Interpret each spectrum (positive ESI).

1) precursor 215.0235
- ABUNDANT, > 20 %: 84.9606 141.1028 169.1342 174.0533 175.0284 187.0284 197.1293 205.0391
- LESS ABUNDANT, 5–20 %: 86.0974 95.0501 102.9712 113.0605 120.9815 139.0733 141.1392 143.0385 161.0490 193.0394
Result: Reads as metal adduct ion. Confidence 0.55. Observed at 1.5 min.

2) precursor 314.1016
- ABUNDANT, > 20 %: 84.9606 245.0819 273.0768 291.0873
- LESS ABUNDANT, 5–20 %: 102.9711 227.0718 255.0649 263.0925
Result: Reads as calcium adduct ion (CaC11H23O6Na+). Confidence 0.52. Observed at 1.9 min.

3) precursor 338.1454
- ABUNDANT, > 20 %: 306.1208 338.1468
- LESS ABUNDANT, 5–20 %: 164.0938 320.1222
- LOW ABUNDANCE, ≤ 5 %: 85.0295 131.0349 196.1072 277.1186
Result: Mass differences fit CH4O to 306.1208. Small ions: 164.0938 C7H10N5+. No formula scored well. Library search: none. Observed at 1.6 min.

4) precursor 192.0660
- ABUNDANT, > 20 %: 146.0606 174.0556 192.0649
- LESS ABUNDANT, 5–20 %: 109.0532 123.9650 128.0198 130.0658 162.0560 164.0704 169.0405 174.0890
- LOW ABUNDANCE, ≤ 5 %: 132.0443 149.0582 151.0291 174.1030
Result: Mass differences fit H2O to 174.0556, CH2O2 to 146.0606. Candidate ion formulas, none certain: C10H10NO3+, score 0.97. The first would be C10H9NO3 as [M+H]+. Under C10H10NO3+: fragments: 174.0556 C10H8NO2+, 162.0560 C9H8NO2+, 146.0606 C9H8NO+, 130.0658 C9H8N+. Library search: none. Observed at 1.7 min.

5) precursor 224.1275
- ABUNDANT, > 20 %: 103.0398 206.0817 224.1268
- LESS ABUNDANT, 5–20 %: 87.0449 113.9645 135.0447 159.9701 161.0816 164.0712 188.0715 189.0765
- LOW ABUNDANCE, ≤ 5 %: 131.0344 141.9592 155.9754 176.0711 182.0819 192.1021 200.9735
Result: Best ion formula, uncertain: C10H19NNaO3+. Another ion of the same compound would help confirm this. Observed at 2.0 min.

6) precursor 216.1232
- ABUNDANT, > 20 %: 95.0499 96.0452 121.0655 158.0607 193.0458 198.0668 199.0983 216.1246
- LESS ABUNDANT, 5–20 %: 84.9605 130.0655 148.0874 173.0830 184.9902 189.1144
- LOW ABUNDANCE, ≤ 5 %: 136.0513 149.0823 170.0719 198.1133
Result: Best ion formula, uncertain: C10H18NO4+. This scan alone may not settle the call. Observed at 1.8 min.

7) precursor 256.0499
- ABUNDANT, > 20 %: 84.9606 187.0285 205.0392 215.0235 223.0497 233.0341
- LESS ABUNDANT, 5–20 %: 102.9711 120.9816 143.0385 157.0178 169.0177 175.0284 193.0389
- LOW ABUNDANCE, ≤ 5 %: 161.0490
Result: Reads as metal adduct ion. Confidence 0.74. Observed at 1.5 min.

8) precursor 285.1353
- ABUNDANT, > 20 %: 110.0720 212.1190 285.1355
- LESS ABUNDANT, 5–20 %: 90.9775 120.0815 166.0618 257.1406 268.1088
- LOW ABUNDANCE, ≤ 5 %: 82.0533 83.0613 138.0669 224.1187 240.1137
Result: Likely CYCLO(-HIS-PHE), O=C1NC(Cc2cnc[nH]2)C(=O)NC1Cc1ccccc1 or a close isomer (C15H16N4O2, [M+H]+). Class: Carboxylic acids and derivatives. Confidence 0.71. Observed at 1.8 min.
Fragment ions: 83.0613 = C4H7N2+; 110.0720 = C5H8N3+ loss of C10H9NO2; 120.0815 = C8H10N+ loss of C7H7N3O2; 166.0618 = C7H8N3O2+ loss of C8H9N; 212.1190 = C13H14N3+ loss of C2H3NO2; 240.1137 = C14H14N3O+ loss of CH3NO; 257.1406 = C14H17N4O+ loss of CO; 268.1088 = C15H14N3O2+ loss of NH3; 285.1355 = C15H17N4O2+ precursor
Candidates, with the chance of each: CYCLO(-HIS-PHE), O=C1NC(Cc2cnc[nH]2)C(=O)NC1Cc1ccccc1 as [M+H]+: 0.71; Phe-his, NC(Cc1ccccc1)C(=O)NC(Cc1cnc[nH]1)C(=O)O as [M+H-H2O]+: 0.09; something else: 0.20

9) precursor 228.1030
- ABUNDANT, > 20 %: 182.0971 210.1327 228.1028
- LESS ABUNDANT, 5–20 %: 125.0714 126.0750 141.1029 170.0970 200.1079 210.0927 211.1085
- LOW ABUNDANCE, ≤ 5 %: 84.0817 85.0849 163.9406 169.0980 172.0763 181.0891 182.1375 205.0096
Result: C14H14NO2+; most likely C14H13NO2 as [M+H]+. No structure assigned. Observed at 1.7 min.

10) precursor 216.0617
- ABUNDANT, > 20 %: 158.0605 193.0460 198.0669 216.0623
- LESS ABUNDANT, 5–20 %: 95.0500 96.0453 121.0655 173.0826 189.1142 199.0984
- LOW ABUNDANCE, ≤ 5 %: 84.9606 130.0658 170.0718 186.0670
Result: No formula scored well. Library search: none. Observed at 1.8 min.

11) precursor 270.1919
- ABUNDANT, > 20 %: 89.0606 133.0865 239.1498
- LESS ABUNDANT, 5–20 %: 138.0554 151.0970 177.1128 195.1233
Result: Mass differences fit CH5N to 239.1498. No formula scored well. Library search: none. Observed at 1.9 min.

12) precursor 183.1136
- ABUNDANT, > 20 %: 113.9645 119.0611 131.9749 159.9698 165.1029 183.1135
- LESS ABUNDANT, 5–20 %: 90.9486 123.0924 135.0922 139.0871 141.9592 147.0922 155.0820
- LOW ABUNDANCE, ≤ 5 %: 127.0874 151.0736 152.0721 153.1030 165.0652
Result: Composition C9H15N2O2+; not identified further. This scan alone may not settle the call. Observed at 1.7 min.

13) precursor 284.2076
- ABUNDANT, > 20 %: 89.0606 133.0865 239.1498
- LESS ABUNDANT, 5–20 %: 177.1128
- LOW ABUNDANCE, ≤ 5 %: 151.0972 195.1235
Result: [M+NH4]+ of C12H26O6; best candidate, uncertain: 3,6,9,12,15-Pentaoxaheptadecan-1-ol, CCOCCOCCOCCOCCOCCO. Class: Organooxygen compounds. Confidence 0.55. Observed at 1.9 min.
Fragment ions: 89.0606 = C4H9O2+ loss of C8H21NO4; 133.0865 = C6H13O3+ loss of C6H17NO3; 151.0972 = C6H15O4+ loss of C6H15NO2; 195.1235 = C8H19O5+ loss of C4H11NO; 239.1498 = C10H23O6+ loss of C2H7N
Candidates for C12H26O6 [M+NH4]+, with the chance of each: 3,6,9,12,15-Pentaoxaheptadecan-1-ol, CCOCCOCCOCCOCCOCCO: 0.55; something else: 0.45

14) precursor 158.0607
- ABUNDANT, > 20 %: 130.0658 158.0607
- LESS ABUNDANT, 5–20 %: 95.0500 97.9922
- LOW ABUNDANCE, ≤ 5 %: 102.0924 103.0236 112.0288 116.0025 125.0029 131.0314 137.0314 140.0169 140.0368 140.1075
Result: C10H8NO+; most likely C10H7NO as [M+H]+. No structure assigned. Confidence 0.82. Observed at 1.8 min.
Fragment ions: 130.0658 = C9H8N+ loss of CO; 158.0607 = C10H8NO+ precursor

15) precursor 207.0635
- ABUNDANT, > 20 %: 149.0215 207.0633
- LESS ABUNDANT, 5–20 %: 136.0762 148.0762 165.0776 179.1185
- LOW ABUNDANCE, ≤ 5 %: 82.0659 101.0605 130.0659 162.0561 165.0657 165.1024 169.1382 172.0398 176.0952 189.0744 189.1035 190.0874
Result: C9H12NaO4+; most likely C9H12O4 as [M+Na]+. No structure assigned. Observed at 1.8 min.

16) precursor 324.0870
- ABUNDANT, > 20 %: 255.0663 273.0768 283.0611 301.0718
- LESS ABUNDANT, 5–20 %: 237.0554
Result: Candidate ion formulas, none certain: C10H18N3O7S+, score 0.60; C18H14NO5+, score 0.32. The first would be C10H17N3O7S as [M+H]+. Under C10H18N3O7S+: assigned ions: 283.0611 C8H15N2O7S+, 255.0663 C7H15N2O6S+, 237.0554 C7H13N2O5S+. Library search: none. Observed at 1.9 min.

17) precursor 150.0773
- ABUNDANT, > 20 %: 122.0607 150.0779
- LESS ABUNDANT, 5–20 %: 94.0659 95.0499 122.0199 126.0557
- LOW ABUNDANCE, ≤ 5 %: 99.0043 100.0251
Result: Composition C6H8N5+; not identified further. May be an in-source fragment. Observed at 1.8 min.

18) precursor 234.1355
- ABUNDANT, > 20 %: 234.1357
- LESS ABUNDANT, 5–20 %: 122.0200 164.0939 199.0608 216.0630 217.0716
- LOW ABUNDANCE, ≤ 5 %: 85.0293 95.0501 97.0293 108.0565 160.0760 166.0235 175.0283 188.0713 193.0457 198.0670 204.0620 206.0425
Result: Best ion formula, uncertain: C11H16N5O+. This scan alone may not settle the call. Observed at 1.5 min.

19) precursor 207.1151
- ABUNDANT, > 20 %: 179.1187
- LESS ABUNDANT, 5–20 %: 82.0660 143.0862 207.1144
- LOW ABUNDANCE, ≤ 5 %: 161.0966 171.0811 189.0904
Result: Small ions: 143.0862 C11H11+, 82.0660 C5H8N+. No formula scored well. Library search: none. Observed at 1.9 min.

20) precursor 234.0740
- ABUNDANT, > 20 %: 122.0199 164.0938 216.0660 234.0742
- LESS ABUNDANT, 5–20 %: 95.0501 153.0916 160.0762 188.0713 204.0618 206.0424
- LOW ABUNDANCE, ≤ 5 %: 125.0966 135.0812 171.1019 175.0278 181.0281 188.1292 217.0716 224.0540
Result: Mass differences fit C2H4 to 206.0424. Small ions: 135.0812 C9H11O+, 125.0966 C8H13O+, 95.0501 C6H7O+. No formula scored well. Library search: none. Observed at 1.6 min.

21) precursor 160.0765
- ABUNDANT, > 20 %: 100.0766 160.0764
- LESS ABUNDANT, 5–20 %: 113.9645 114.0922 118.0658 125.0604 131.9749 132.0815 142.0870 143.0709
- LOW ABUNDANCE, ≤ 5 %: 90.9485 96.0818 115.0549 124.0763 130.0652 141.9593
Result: Composition C10H10NO+; not identified further. Observed at 1.6 min.

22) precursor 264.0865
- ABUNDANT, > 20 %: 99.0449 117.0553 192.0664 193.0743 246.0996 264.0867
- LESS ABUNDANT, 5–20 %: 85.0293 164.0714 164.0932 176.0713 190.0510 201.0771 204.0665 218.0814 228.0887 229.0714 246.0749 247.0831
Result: Mass differences fit CH2O2 to 218.0814, C2H4O2 to 204.0665. Candidate ion formulas, none certain: C13H14NO5+, score 0.85. The first would be C13H13NO5 as [M+H]+. Under C13H14NO5+: fragments: 218.0814 C12H12NO3+, 204.0665 C11H10NO3+, 192.0664 C10H10NO3+, 190.0510 C10H8NO3+, 176.0713 C10H10NO2+, 164.0714 C9H10NO2+, 117.0553 C5H9O3+, 99.0449 C5H7O2+, 85.0293 C4H5O2+. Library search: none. Observed at 1.7 min.

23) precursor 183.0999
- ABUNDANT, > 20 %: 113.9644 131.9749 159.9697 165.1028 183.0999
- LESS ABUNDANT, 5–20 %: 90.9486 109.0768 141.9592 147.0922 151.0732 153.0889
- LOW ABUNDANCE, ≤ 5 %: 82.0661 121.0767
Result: Best ion formula, uncertain: C6H11N6O+. The call may need more than this one scan. Much of the strong signal is not assigned to this ion. Observed at 1.9 min.

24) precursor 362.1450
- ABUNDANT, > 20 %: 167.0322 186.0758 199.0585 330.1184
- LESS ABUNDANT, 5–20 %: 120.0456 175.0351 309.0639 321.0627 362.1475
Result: C14H21N5NaO5+; most likely C14H21N5O5 as [M+Na]+. No structure assigned. Another ion of the same compound would help confirm this. Confidence 0.86. Observed at 1.5 min.
Fragment ions: 120.0456 = C7H6NO+; 167.0322 = C6H8NaO4+ loss of C8H13N5O; 175.0351 = C5H7N2O5+ loss of C9H14N3Na; 186.0758 = C7H9N5Na+ loss of C7H12O5; 199.0585 = C7H12NaO5+ loss of C7H9N5; 330.1184 = C13H17N5NaO4+ loss of CH4O; 362.1475 = C14H21N5NaO5+ precursor

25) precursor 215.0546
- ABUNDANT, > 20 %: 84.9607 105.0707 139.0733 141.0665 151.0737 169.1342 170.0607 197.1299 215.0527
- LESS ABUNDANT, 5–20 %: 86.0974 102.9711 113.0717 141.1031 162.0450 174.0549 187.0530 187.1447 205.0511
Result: Small ions: 141.0665 C6H9N2O2+. No formula scored well. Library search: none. Observed at 1.9 min.

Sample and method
The study covers: Epicoccum, Bacillus
MS platform: Q Exactive
Preparation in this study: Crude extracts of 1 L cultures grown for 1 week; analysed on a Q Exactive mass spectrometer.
Setting: light
Material: crude extract of culture
Time: 1 week
Dataset: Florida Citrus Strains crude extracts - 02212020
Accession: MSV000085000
